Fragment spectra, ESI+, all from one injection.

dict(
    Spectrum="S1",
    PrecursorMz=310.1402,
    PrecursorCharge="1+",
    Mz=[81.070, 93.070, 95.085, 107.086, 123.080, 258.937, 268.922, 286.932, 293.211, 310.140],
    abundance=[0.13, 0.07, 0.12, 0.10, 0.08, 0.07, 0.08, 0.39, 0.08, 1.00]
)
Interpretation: Ion formula probably C17H21NNaO3+. This ion alone may not settle the call. Estimated probability 0.66. Eluted at 4.5 min.
Peak assignments: 81.070: C6H9+ | 93.070: C7H9+ | 95.085: C7H11+ | 107.086: C8H11+ | 123.080: C8H11O+ | 310.140: C17H21NNaO3+ (precursor)

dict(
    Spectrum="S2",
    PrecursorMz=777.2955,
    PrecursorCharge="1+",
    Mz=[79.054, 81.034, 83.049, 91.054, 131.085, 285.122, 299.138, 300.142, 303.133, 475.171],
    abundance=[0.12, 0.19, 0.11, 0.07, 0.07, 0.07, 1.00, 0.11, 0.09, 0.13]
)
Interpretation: C39H45N4O13+; most likely C39H44N4O13 as [M+H]+. No structure assigned. A better scan would help confirm this. Estimated probability 0.72. Eluted at 4.3 min.
Peak assignments: 79.054: C6H7+ | 81.034: C5H5O+ | 83.049: C5H7O+ | 91.054: C7H7+ | 131.085: C10H11+ | 285.122: C16H17N2O3+ | 299.138: C17H19N2O3+ | 303.133: C16H19N2O4+ | 475.171: C23H27N2O9+

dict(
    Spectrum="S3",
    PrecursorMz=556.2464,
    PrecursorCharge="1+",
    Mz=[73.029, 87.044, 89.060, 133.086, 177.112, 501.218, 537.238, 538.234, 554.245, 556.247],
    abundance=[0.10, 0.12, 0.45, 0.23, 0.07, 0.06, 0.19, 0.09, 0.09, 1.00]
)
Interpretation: Small ions: 89.060 C4H9O2+, 87.044 C4H7O2+, 73.029 C3H5O2+. Often a marker: 89.060 (polyethylene glycol unit); isomers are possible. Eluted at 4.0 min.

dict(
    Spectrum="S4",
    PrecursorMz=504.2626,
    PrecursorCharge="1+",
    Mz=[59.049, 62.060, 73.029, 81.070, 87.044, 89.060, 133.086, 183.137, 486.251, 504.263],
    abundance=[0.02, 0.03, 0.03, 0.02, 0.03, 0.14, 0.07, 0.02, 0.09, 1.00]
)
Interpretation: Losses from the precursor: H2O to 486.251. Small ions: 89.060 C4H9O2+, 87.044 C4H7O2+, 81.070 C6H9+, 73.029 C3H5O2+, 62.060 C2H8NO+, 59.049 C3H7O+. Often a marker: 89.060 (polyethylene glycol unit); isomers are possible. Candidate ion formulas, none certain: C24H42NO8S+, score 0.48. Eluted at 4.5 min.

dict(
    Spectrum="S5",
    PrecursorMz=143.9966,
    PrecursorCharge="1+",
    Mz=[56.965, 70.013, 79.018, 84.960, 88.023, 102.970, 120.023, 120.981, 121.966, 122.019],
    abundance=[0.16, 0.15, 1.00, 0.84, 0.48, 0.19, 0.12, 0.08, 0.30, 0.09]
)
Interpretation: Reads as inorganic or metal-containing ion. A better scan would help confirm this. Estimated probability 0.78. Eluted at 4.3 min.

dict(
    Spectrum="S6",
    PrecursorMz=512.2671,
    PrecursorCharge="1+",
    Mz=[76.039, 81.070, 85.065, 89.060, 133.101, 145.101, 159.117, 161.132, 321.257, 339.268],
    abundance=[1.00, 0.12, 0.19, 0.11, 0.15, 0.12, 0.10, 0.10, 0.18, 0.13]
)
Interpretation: C26H42NO7S+; most likely C26H41NO7S as [M+H]+. No structure assigned. Likely class: Steroids and steroid derivatives. Estimated probability 0.72. Eluted at 4.4 min.
Peak assignments: 76.039: C2H6NO2+ | 81.070: C6H9+ | 85.065: C5H9O+ | 145.101: C11H13+ | 159.117: C12H15+ | 161.132: C12H17+ | 321.257: C24H33+ | 339.268: C24H35O+
Possible structures (probability): CC(CCC(=O)NCC(=O)O)C1CCC2C3CC=C4CC(OS(=O)(=O)O)CCC4(C)C3CCC12C as [M+H]+ (0.27) | CC(CCC(=O)NCC(=O)O)C1CCC2C3C(O)CC4CC(OS(=O)(=O)O)CCC4(C)C3CCC12C as [M+H-H2O]+ (0.05) | other (0.68)

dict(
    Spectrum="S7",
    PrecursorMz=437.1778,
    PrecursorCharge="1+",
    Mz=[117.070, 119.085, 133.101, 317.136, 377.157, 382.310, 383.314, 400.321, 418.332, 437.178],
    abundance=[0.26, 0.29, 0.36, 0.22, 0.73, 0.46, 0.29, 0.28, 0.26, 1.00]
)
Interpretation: Losses from the precursor: C2H4O2 to 377.157. Small ions: 119.085 C9H11+, 117.070 C9H9+. Eluted at 4.3 min.

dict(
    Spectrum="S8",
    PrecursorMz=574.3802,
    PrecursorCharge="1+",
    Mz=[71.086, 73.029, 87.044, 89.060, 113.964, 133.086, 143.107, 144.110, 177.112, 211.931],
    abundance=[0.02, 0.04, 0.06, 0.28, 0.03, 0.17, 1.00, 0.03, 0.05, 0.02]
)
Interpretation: [M+NH4]+ of C26H52O12, probably CCCCCC(=O)OCCOCCOCCOCCOCCOCCOCCOCCOCCOCCO. Likely class: Fatty Acyls. Estimated probability 0.72. Eluted at 4.5 min.
Peak assignments: 87.044: C4H7O2+ | 89.060: C4H9O2+ from *CCOCCO | 143.107: C8H15O2+ from *CCOC(=O)CCCCC | 177.112: C8H17O4+ from *CCOCCOCCOCCO
Possible structures for C26H52O12 [M+NH4]+ (probability): CCCCCC(=O)OCCOCCOCCOCCOCCOCCOCCOCCOCCOCCO (0.72) | other (0.28)

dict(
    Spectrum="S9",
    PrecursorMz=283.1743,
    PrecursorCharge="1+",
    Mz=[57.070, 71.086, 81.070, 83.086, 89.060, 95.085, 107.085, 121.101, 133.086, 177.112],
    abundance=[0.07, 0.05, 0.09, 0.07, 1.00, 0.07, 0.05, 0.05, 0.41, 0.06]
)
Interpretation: Likely Hexaethylene glycol, OCCOCCOCCOCCOCCOCCO or a close isomer (C12H26O7, [M+H]+). Likely class: Organooxygen compounds. Estimated probability 0.83. Eluted at 4.3 min.
Peak assignments: 57.070: C4H9+ | 71.086: C5H11+ | 81.070: C6H9+ | 83.086: C6H11+ | 89.060: C4H9O2+ | 95.085: C7H11+ | 107.085: C8H11+ | 121.101: C9H13+ | 177.112: C8H17O4+
Possible structures for C12H26O7 [M+H]+ (probability): Hexaethylene glycol, OCCOCCOCCOCCOCCOCCO (0.46) | other (0.54)

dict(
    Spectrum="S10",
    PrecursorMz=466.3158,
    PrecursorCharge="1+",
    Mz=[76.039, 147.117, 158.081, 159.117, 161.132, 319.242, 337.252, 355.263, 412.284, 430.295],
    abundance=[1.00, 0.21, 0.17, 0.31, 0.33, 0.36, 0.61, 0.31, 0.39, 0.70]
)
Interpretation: Tentatively glycohyocholic acid, CC(CCC(=O)NCC(=O)O)C1CCC2C3C(O)C(O)C4CC(O)CCC4(C)C3CCC12C (C26H43NO6, [M+H]+). Likely class: Steroids and steroid derivatives. Estimated probability 0.69. Eluted at 4.3 min.
Peak assignments: 76.039: C2H6NO2+ | 147.117: C11H15+ | 158.081: C7H12NO3+ | 159.117: C12H15+ | 161.132: C12H17+ | 319.242: C24H31+ | 337.252: C24H33O+ | 355.263: C24H35O2+ | 412.284: C26H38NO3+ (loss of 3 H2O) | 430.295: C26H40NO4+ (loss of 2 H2O)
Possible structures for C26H43NO6 [M+H]+ (probability): glycohyocholic acid, CC(CCC(=O)NCC(=O)O)C1CCC2C3C(O)C(O)C4CC(O)CCC4(C)C3CCC12C (0.69) | other (0.31)

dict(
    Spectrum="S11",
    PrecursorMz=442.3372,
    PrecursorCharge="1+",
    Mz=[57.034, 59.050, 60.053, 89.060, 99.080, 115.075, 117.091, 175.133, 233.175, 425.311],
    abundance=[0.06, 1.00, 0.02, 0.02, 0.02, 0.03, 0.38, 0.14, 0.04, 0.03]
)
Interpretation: [M+NH4]+ of C21H44O8, probably PPG (7), CC(O)COC(C)COC(C)COC(C)COC(C)COC(C)COC(C)CO. Likely class: Organooxygen compounds. Estimated probability 0.86. Eluted at 4.1 min.
Peak assignments: 57.034: C3H5O+ | 59.050: C3H7O+ | 117.091: C6H13O2+ | 175.133: C9H19O3+
Possible structures for C21H44O8 [M+NH4]+ (probability): PPG (7), CC(O)COC(C)COC(C)COC(C)COC(C)COC(C)COC(C)CO (0.86) | CC(O)COCC(C)OCC(C)OCC(C)OCC(C)OCC(C)OCC(C)O (0.03) | other (0.11)

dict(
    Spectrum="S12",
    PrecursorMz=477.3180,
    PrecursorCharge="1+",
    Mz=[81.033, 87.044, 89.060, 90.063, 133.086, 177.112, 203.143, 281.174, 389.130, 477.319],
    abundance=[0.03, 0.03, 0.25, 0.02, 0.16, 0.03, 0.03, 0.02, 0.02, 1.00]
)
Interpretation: Small ions: 89.060 C4H9O2+, 87.044 C4H7O2+, 81.033 C5H5O+. Often a marker: 89.060 (polyethylene glycol unit); isomers are possible. Eluted at 4.4 min.

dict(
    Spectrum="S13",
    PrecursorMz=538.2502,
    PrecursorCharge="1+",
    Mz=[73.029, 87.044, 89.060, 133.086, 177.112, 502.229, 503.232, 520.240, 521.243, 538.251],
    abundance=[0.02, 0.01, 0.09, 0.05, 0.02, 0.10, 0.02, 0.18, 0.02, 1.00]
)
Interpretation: Losses from the precursor: H2O to 520.240, 2 H2O to 502.229. Small ions: 89.060 C4H9O2+, 87.044 C4H7O2+, 73.029 C3H5O2+. Often a marker: 89.060 (polyethylene glycol unit); isomers are possible. Eluted at 4.4 min.

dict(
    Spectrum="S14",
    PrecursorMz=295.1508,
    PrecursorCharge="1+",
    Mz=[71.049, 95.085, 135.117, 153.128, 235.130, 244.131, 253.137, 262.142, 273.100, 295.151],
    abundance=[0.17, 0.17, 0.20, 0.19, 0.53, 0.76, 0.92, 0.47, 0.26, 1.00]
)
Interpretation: C14H24NaO5+; most likely C14H24O5 as [M+Na]+. No structure assigned. Eluted at 4.4 min.

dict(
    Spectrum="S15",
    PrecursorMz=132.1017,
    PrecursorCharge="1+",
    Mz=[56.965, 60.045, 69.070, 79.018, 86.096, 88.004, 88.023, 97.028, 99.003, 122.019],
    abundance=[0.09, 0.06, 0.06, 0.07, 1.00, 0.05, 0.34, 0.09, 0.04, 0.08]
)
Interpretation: Tentatively Leucine, CC(C)CC(N)C(=O)O or a related isomer (C6H13NO2, [M+H]+). Likely class: Carboxylic acids and derivatives. Estimated probability 0.50. Eluted at 4.4 min.
Peak assignments: 60.045: C2H6NO+ (loss of C4H8O) | 69.070: C5H9+ (loss of CH5NO2) | 86.096: C5H12N+ (loss of CH2O2)
Possible structures for C6H13NO2 [M+H]+ (probability): Leucine, CC(C)CC(N)C(=O)O (0.50) | Isoleucine, CCC(C)C(N)C(=O)O (0.08) | Norleucine, CCCCC(N)C(=O)O (0.03) | other (0.39)

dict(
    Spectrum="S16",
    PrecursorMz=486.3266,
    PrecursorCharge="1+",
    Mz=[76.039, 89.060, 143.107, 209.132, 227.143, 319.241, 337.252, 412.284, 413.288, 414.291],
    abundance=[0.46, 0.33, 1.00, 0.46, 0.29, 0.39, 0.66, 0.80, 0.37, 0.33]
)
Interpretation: Ion formula C22H48NO10+; adduct and structure open. A better scan would help confirm this. Estimated probability 0.97. Eluted at 4.4 min.
Peak assignments: 89.060: C4H9O2+ | 143.107: C8H15O2+ | 209.132: C16H17+ | 227.143: C16H19O+

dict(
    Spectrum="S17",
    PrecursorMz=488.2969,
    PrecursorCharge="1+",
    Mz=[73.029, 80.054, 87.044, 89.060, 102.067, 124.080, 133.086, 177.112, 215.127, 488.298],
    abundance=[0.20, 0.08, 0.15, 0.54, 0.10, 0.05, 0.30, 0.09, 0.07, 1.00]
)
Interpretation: C26H43NNaO6+; most likely C26H43NO6 as [M+Na]+. No structure assigned. Estimated probability 0.87. Eluted at 4.3 min.
Peak assignments: 73.029: C3H5O2+ | 87.044: C4H7O2+ | 215.127: C11H19O4+ | 488.298: C26H43NNaO6+ (precursor)

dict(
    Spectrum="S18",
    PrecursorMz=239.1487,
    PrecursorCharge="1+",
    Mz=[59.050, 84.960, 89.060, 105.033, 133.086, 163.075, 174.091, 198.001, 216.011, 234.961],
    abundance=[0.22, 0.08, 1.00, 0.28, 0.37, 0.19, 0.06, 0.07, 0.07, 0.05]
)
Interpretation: Likely pentaethylene glycol, OCCOCCOCCOCCOCCO or a close isomer (C10H22O6, [M+H]+). Likely class: Organooxygen compounds. Estimated probability 0.71. Eluted at 4.2 min.
Peak assignments: 59.050: C3H7O+ | 89.060: C4H9O2+ | 105.033: C7H5O+
Possible structures for C10H22O6 [M+H]+ (probability): pentaethylene glycol, OCCOCCOCCOCCOCCO (0.34) | other (0.66)

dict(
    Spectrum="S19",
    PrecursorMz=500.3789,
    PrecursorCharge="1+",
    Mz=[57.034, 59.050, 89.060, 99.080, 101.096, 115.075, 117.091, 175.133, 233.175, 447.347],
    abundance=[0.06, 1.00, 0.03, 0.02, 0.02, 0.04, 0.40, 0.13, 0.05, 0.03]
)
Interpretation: [M+NH4]+ of C24H50O9, probably PPG (8), CC(O)COC(C)COC(C)COC(C)COC(C)COC(C)COC(C)COC(C)CO. Likely class: Organooxygen compounds. Estimated probability 0.72. Eluted at 4.5 min.
Peak assignments: 57.034: C3H5O+ | 59.050: C3H7O+ | 117.091: C6H13O2+ | 175.133: C9H19O3+ | 233.175: C12H25O4+
Possible structures for C24H50O9 [M+NH4]+ (probability): PPG (8), CC(O)COC(C)COC(C)COC(C)COC(C)COC(C)COC(C)COC(C)CO (0.72) | CC(O)COC(C)COC(C)COC(C)COCC(C)OCC(C)OCC(C)OCC(C)O (0.06) | other (0.22)

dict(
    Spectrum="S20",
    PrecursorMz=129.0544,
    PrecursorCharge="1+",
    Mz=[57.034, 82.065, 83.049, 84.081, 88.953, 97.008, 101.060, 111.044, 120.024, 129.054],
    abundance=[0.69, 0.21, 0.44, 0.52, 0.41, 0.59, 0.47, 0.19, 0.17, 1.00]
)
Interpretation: Losses from the precursor: H2O to 111.044, CO to 101.060, CH2O2 to 83.049. Small ions: 111.044 C6H7O2+, 101.060 C5H9O2+, 83.049 C5H7O+, 57.034 C3H5O+. Eluted at 4.1 min.

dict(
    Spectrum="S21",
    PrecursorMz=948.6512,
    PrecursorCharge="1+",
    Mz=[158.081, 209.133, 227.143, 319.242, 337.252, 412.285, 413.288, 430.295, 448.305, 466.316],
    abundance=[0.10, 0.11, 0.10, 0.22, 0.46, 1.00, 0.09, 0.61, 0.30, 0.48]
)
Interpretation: Likely glycocholic acid, CC(CCC(=O)NCC(=O)O)C1CCC2C3C(O)CC4CC(O)CCC4(C)C3CC(O)C12C or a close isomer (C26H43NO6, [2M+NH4]+). Likely class: Steroids and steroid derivatives. This ion alone may not settle the call. Estimated probability 0.82. Eluted at 4.5 min.
Peak assignments: 158.081: C7H12NO3+ | 209.133: C16H17+ | 227.143: C16H19O+ | 319.242: C24H31+ | 337.252: C24H33O+ | 412.285: C26H38NO3+ | 430.295: C26H40NO4+ | 448.305: C26H42NO5+ | 466.316: C26H44NO6+

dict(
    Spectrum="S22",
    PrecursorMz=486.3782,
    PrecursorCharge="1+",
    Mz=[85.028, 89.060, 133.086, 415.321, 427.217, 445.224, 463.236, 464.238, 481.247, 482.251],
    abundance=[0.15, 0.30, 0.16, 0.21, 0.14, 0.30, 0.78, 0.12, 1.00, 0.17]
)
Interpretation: C27H52NO6+; most likely C27H48O6 as [M+NH4]+. No structure assigned. Much of the strong signal is not assigned to this ion. Eluted at 4.5 min.

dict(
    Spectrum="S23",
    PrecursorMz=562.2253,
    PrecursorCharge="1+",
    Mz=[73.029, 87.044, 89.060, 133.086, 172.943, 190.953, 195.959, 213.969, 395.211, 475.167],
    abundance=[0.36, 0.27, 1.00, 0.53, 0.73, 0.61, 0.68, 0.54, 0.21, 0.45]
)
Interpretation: Small ions: 89.060 C4H9O2+, 87.044 C4H7O2+, 73.029 C3H5O2+. Often a marker: 89.060 (polyethylene glycol unit); isomers are possible. Eluted at 4.2 min.

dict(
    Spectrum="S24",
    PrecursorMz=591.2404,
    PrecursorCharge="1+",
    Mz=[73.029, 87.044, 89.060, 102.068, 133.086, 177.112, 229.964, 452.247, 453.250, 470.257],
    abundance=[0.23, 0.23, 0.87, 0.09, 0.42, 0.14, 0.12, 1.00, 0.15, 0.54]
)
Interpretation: Small ions: 89.060 C4H9O2+, 87.044 C4H7O2+, 73.029 C3H5O2+. Often a marker: 89.060 (polyethylene glycol unit); isomers are possible. Eluted at 4.4 min.

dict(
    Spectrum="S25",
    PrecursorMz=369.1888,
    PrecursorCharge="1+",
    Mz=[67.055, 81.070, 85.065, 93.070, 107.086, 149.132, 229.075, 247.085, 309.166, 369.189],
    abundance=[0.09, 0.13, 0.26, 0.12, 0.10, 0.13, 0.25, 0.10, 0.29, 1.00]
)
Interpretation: C17H30NaO7+; most likely C17H30O7 as [M+Na]+. No structure assigned. Estimated probability 0.90. Eluted at 4.4 min.
Peak assignments: 67.055: C5H7+ | 81.070: C6H9+ | 85.065: C5H9O+ | 93.070: C7H9+ | 107.086: C8H11+ | 149.132: C11H17+ | 309.166: C15H26NaO5+ (loss of C2H4O2) | 369.189: C17H30NaO7+ (precursor)

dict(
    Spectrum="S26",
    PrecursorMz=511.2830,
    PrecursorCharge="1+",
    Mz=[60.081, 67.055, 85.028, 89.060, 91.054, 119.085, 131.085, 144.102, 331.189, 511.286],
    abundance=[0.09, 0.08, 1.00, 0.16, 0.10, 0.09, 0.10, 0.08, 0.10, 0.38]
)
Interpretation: Candidate ion formulas, none certain: C26H43N2O6S+, score 0.69. Assuming C26H43N2O6S+: main product ions: 331.189 C20H27O4+, 144.102 C7H14NO2+, 131.085 C10H11+, 119.085 C9H11+, 91.054 C7H7+, 85.028 C4H5O2+, 67.055 C5H7+, 60.081 C3H10N+. Eluted at 4.5 min.

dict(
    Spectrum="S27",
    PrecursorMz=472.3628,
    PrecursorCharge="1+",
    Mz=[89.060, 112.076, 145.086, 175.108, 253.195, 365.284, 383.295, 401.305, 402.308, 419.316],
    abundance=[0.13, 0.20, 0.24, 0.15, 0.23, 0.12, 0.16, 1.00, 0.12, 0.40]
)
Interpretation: Ion formula probably C26H50NO6+. Likely class: Steroids and steroid derivatives. Estimated probability 0.88. Eluted at 4.4 min.
Peak assignments: 145.086: C7H13O3+ | 253.195: C19H25+ | 383.295: C26H39O2+ (loss of H11NO4) | 401.305: C26H41O3+ (loss of H9NO3) | 419.316: C26H43O4+ (loss of 2 H2O + NH3)

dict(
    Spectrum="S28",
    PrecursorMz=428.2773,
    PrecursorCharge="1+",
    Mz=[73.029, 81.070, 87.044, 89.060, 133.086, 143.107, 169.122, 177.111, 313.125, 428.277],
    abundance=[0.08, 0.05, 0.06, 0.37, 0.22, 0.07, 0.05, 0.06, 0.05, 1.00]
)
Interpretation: Small ions: 169.122 C10H17O2+, 143.107 C8H15O2+, 89.060 C4H9O2+, 87.044 C4H7O2+, 81.070 C6H9+, 73.029 C3H5O2+. Often a marker: 89.060 (polyethylene glycol unit); isomers are possible. Candidate ion formulas, none certain: C19H43NO7P+, score 0.32. Eluted at 4.2 min.

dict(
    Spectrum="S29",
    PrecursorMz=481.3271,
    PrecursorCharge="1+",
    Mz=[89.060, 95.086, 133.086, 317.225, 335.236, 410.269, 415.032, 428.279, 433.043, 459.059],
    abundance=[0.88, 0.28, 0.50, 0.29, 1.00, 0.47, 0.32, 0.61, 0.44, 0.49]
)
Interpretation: Tentatively 7-oxo-glycodeoxycholate, CC(CCC(=O)NCC(=O)O)C1CCC2C3C(=O)CC4CC(O)CCC4(C)C3CC(O)C12C (C26H41NO6, [M+NH4]+). Likely class: Steroids and steroid derivatives. A better scan would help confirm this. Estimated probability 0.53. Eluted at 4.4 min.
Peak assignments: 95.086: C7H11+ | 317.225: C24H29+ | 335.236: C24H31O+ | 410.269: C26H36NO3+ (loss of H9NO3) | 428.279: C26H38NO4+ (loss of 2 H2O + NH3)
Possible structures for C26H41NO6 [M+NH4]+ (probability): 7-oxo-glycodeoxycholate, CC(CCC(=O)NCC(=O)O)C1CCC2C3C(=O)CC4CC(O)CCC4(C)C3CC(O)C12C (0.53) | other (0.47)

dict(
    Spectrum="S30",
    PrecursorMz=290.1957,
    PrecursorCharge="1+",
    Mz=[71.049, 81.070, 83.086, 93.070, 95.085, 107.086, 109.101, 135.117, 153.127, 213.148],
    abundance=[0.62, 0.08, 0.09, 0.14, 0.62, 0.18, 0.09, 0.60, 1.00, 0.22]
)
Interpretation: C14H28NO5+; most likely C14H24O5 as [M+NH4]+. No structure assigned. Estimated probability 0.83. Eluted at 4.5 min.
Peak assignments: 71.049: C4H7O+ | 81.070: C6H9+ | 83.086: C6H11+ | 93.070: C7H9+ | 95.085: C7H11+ | 107.086: C8H11+ | 109.101: C8H13+ | 135.117: C10H15+ | 153.127: C10H17O+ | 213.148: C12H21O3+ (loss of C2H7NO2)

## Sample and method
Organism: Homo sapiens
MS platform: Q Exactive
Study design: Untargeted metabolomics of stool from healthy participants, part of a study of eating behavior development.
Clinical group: healthy
Method: C18 RP-UHPLC, Q Exactive, positive mode
Extract: ethanol-water (9:1)
Material: stool
Project: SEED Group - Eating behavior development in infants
Keywords: Metabolomics
MassIVE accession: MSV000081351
